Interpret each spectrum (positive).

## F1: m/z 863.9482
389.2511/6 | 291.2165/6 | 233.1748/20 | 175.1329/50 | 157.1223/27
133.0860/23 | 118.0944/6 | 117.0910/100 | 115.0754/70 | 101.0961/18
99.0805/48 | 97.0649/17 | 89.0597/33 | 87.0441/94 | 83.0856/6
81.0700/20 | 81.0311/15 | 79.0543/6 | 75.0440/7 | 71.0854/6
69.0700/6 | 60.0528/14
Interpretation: Fragments with one fitting formula: 157.1223 C9H17O2+, 133.0860 C6H13O3+, 117.0910 C6H13O2+, 115.0754 C6H11O2+, 101.0961 C6H13O+, 99.0805 C6H11O+, 97.0649 C6H9O+, 89.0597 C4H9O2+, 87.0441 C4H7O2+, 83.0856 C6H11+, 81.0700 C6H9+, 79.0543 C6H7+, 75.0440 C3H7O2+, 71.0854 C5H11+, 69.0700 C5H9+. Commonly read as 133.0860 (polyethylene glycol unit), 89.0597 (polyethylene glycol unit), though other structures fit. Eluted at 4.8 min.

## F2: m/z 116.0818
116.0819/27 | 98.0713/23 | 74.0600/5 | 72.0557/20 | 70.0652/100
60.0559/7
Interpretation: Ion formula C4H10N3O+; adduct and structure open. Eluted at 5.6 min.

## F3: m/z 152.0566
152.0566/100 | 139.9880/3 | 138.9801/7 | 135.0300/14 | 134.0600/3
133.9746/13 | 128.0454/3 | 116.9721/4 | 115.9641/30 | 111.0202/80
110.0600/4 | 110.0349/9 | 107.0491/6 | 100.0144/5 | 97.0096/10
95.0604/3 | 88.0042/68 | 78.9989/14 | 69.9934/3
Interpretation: Tentative composition C5H6N5O+. The call may need more than this one scan. Eluted at 5.7 min.

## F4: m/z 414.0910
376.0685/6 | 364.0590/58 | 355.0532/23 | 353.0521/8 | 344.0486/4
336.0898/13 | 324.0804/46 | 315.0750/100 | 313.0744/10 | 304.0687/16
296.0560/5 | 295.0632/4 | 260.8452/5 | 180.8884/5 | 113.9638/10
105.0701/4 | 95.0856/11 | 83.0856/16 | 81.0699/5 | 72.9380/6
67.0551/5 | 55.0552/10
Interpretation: Probably not a sample metabolite as such: iron adduct ion, FeC16H26N2O5S+. (p = 0.63). Eluted at 5.8 min.

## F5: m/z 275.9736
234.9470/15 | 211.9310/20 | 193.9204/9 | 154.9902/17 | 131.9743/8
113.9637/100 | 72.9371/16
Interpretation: Reads as inorganic or metal-containing ion. (p = 0.80). Eluted at 5.9 min.

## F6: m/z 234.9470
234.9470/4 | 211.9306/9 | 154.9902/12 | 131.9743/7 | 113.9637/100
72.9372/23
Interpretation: Reads as inorganic or metal-containing ion. (p = 0.80). Eluted at 5.9 min.

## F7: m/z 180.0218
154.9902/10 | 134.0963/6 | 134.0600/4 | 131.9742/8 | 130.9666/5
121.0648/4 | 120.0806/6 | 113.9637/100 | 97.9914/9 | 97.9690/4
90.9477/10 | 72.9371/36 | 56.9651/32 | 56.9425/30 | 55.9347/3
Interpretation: Reads as inorganic or metal-containing ion. (p = 0.80). Eluted at 5.9 min.

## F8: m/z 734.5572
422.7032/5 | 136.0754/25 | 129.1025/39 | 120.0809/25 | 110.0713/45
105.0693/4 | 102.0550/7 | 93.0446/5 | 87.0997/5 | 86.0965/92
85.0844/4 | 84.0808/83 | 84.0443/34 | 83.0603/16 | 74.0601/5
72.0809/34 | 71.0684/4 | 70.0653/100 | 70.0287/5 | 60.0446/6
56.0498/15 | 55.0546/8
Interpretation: Fragments with one fitting formula: 136.0754 C8H10NO+, 129.1025 C6H13N2O+, 120.0809 C8H10N+, 110.0713 C5H8N3+, 102.0550 C4H8NO2+, 86.0965 C5H12N+, 84.0808 C5H10N+, 84.0443 C4H6NO+, 83.0603 C4H7N2+, 74.0601 C3H8NO+, 72.0809 C4H10N+, 70.0653 C4H8N+, 70.0287 C3H4NO+, 60.0446 C2H6NO+, 56.0498 C3H6N+, 55.0546 C4H7+. Commonly read as 136.0754 (tyrosine immonium), 120.0809 (phenylalanine immonium), 110.0713 (histidine immonium), though other structures fit. Eluted at 6.0 min.

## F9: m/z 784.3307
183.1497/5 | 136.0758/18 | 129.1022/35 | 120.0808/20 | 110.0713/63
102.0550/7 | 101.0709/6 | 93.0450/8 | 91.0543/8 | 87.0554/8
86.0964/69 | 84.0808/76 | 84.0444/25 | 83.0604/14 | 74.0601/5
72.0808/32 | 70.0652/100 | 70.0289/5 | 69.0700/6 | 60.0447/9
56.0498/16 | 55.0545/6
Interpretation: Fragments with one fitting formula: 136.0758 C8H10NO+, 129.1022 C6H13N2O+, 120.0808 C8H10N+, 110.0713 C5H8N3+, 102.0550 C4H8NO2+, 101.0709 C4H9N2O+, 93.0450 C5H5N2+, 91.0543 C7H7+, 87.0554 C3H7N2O+, 86.0964 C5H12N+, 84.0808 C5H10N+, 84.0444 C4H6NO+, 83.0604 C4H7N2+, 74.0601 C3H8NO+, 72.0808 C4H10N+, 70.0652 C4H8N+, 70.0289 C3H4NO+, 69.0700 C5H9+, 60.0447 C2H6NO+, 56.0498 C3H6N+, 55.0545 C4H7+. Commonly read as 136.0758 (tyrosine immonium), 120.0808 (phenylalanine immonium), 110.0713 (histidine immonium), though other structures fit. Eluted at 6.1 min.

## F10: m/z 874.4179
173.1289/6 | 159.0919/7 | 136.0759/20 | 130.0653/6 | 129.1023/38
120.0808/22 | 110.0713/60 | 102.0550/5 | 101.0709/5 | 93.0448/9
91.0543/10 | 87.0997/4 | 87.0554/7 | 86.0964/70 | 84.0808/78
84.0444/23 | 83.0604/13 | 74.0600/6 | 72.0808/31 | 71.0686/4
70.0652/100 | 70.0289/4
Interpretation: Fragments with one fitting formula: 173.1289 C8H17N2O2+, 159.0919 C10H11N2+, 136.0759 C8H10NO+, 130.0653 C9H8N+, 129.1023 C6H13N2O+, 120.0808 C8H10N+, 110.0713 C5H8N3+, 102.0550 C4H8NO2+, 101.0709 C4H9N2O+, 93.0448 C5H5N2+, 91.0543 C7H7+, 87.0554 C3H7N2O+, 86.0964 C5H12N+, 84.0808 C5H10N+, 84.0444 C4H6NO+, 83.0604 C4H7N2+, 74.0600 C3H8NO+, 72.0808 C4H10N+, 70.0652 C4H8N+. Commonly read as 136.0759 (tyrosine immonium), 120.0808 (phenylalanine immonium), 110.0713 (histidine immonium), though other structures fit. Eluted at 6.1 min.

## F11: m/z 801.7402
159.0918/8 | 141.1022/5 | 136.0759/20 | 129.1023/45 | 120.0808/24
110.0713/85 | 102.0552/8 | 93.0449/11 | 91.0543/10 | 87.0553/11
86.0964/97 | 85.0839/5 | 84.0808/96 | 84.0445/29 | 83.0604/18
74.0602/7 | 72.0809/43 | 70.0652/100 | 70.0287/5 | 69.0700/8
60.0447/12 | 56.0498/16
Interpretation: Fragments with one fitting formula: 159.0918 C10H11N2+, 141.1022 C7H13N2O+, 136.0759 C8H10NO+, 129.1023 C6H13N2O+, 120.0808 C8H10N+, 110.0713 C5H8N3+, 102.0552 C4H8NO2+, 93.0449 C5H5N2+, 91.0543 C7H7+, 87.0553 C3H7N2O+, 86.0964 C5H12N+, 84.0808 C5H10N+, 84.0445 C4H6NO+, 83.0604 C4H7N2+, 74.0602 C3H8NO+, 72.0809 C4H10N+, 70.0652 C4H8N+, 70.0287 C3H4NO+, 69.0700 C5H9+, 60.0447 C2H6NO+, 56.0498 C3H6N+. Commonly read as 136.0759 (tyrosine immonium), 120.0808 (phenylalanine immonium), 110.0713 (histidine immonium), though other structures fit. Eluted at 6.1 min.

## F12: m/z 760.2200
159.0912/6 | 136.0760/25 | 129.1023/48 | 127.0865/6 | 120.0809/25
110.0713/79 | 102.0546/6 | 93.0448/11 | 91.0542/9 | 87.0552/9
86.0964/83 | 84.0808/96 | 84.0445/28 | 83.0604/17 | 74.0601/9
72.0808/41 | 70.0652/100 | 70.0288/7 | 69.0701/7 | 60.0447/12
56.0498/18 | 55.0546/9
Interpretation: Fragments with one fitting formula: 159.0912 C10H11N2+, 136.0760 C8H10NO+, 129.1023 C6H13N2O+, 127.0865 C6H11N2O+, 120.0809 C8H10N+, 110.0713 C5H8N3+, 102.0546 C4H8NO2+, 93.0448 C5H5N2+, 91.0542 C7H7+, 87.0552 C3H7N2O+, 86.0964 C5H12N+, 84.0808 C5H10N+, 84.0445 C4H6NO+, 83.0604 C4H7N2+, 74.0601 C3H8NO+, 72.0808 C4H10N+, 70.0652 C4H8N+, 70.0288 C3H4NO+, 69.0701 C5H9+, 60.0447 C2H6NO+, 56.0498 C3H6N+, 55.0546 C4H7+. Commonly read as 136.0760 (tyrosine immonium), 120.0809 (phenylalanine immonium), 110.0713 (histidine immonium), though other structures fit. Eluted at 6.2 min.

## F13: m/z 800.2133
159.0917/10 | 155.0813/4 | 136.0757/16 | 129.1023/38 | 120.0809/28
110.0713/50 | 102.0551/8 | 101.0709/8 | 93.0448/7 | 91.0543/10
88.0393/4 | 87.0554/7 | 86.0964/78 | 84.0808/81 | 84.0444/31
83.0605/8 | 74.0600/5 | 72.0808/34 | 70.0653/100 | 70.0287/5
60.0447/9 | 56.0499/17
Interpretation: Fragments with one fitting formula: 159.0917 C10H11N2+, 136.0757 C8H10NO+, 129.1023 C6H13N2O+, 120.0809 C8H10N+, 110.0713 C5H8N3+, 102.0551 C4H8NO2+, 101.0709 C4H9N2O+, 93.0448 C5H5N2+, 91.0543 C7H7+, 87.0554 C3H7N2O+, 86.0964 C5H12N+, 84.0808 C5H10N+, 84.0444 C4H6NO+, 83.0605 C4H7N2+, 72.0808 C4H10N+, 70.0653 C4H8N+, 60.0447 C2H6NO+, 56.0499 C3H6N+. Commonly read as 136.0757 (tyrosine immonium), 120.0809 (phenylalanine immonium), 110.0713 (histidine immonium), though other structures fit. Eluted at 6.3 min.

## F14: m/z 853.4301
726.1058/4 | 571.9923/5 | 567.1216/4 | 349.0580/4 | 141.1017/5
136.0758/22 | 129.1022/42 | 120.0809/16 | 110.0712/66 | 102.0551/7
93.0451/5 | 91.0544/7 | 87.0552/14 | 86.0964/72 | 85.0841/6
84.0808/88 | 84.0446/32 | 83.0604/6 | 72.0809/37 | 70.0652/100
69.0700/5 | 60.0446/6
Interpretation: Fragments with one fitting formula: 136.0758 C8H10NO+, 129.1022 C6H13N2O+, 120.0809 C8H10N+, 110.0712 C5H8N3+, 102.0551 C4H8NO2+, 91.0544 C7H7+, 87.0552 C3H7N2O+, 86.0964 C5H12N+, 84.0808 C5H10N+, 84.0446 C4H6NO+, 83.0604 C4H7N2+, 72.0809 C4H10N+, 70.0652 C4H8N+, 60.0446 C2H6NO+. Commonly read as 136.0758 (tyrosine immonium), 120.0809 (phenylalanine immonium), 110.0712 (histidine immonium), though other structures fit. Eluted at 6.3 min.

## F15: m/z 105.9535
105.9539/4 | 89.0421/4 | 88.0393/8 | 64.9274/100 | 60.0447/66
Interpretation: Unassigned. Eluted at 6.3 min.

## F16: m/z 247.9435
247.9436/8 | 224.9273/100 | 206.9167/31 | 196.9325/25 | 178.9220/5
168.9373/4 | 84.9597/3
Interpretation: Reads as inorganic or metal-containing ion. (p = 0.80). Eluted at 6.8 min.

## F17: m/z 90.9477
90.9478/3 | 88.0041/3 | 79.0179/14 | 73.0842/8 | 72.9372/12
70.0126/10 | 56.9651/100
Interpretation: Precursor loses H2O to 72.9372. Eluted at 7.1 min.

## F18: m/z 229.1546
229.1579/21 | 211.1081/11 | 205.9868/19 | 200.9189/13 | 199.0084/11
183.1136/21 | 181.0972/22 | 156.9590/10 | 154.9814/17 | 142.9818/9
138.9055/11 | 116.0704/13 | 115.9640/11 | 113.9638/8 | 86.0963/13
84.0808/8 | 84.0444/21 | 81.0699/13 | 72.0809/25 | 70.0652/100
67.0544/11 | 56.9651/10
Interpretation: Ion C11H21N2O3+, likely [M+H]+ of C11H20N2O3; structure open. Class: Carboxylic acids and derivatives. (p = 0.72). Eluted at 7.3 min.
Annotated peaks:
67.0544 C5H7+ loss of C6H14N2O3
70.0652 C4H8N+ loss of C7H13NO3
72.0809 C4H10N+ loss of C7H11NO3
81.0699 C6H9+ loss of C5H12N2O3
84.0444 C4H6NO+ loss of C7H15NO2
84.0808 C5H10N+ loss of C6H11NO3
86.0963 C5H12N+ loss of C6H9NO3
116.0704 C5H10NO2+ loss of C6H11NO
181.0972 C9H13N2O2+ loss of C2H8O
183.1136 C9H15N2O2+ loss of C2H6O

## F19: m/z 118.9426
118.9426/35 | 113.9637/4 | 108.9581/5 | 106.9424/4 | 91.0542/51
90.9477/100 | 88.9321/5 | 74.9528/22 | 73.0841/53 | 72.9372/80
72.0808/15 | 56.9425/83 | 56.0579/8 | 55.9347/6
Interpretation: Reads as inorganic or metal-containing ion. (p = 0.80). Eluted at 7.5 min.

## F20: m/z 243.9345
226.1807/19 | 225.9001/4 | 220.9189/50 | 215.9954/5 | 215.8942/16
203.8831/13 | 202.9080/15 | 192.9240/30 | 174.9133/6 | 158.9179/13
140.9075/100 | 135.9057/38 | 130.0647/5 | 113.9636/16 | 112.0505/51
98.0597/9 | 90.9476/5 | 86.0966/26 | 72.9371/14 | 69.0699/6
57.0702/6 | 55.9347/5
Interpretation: Reads as inorganic or metal-containing ion. (p = 0.65). Eluted at 7.5 min.

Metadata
Organism or sample type: Mus musculus
MS platform: Q Exactive
Time: 12 days post infection
Material: small intestine contents
Treatment: uninfected control
Method: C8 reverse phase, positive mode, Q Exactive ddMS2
Dataset: Mice GIMap Small-Intestine Positive
MassIVE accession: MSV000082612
